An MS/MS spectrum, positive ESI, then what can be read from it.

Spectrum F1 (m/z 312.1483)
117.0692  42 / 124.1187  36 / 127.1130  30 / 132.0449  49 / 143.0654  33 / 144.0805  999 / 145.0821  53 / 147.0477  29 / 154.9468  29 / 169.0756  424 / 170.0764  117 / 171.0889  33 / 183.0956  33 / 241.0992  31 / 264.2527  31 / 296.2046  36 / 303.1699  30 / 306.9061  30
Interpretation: Tentative composition C21H18N3+. RT 238 s.
Assigned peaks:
169.0756 C11H9N2+ (C10H9N lost)
144.0805 C10H10N+ (C11H8N2 lost)
117.0692 C9H9+ (C12H9N3 lost)
Structure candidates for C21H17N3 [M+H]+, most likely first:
1,2-dinaphthalen-1-ylguanidine, NC(=Nc1cccc2ccccc12)Nc1cccc2ccccc12: 36%
none of these: 64%

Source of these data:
Organism: Actinomycetes
Preparation in this study: Actinomycete culture extracts (ethyl acetate, DCM/MeOH and other fractions); UltiMate 3000 UPLC with Bruker Maxis Q-TOF, ESI.
Study: T ISH SEVEN STRAIN MODELLING
Accession: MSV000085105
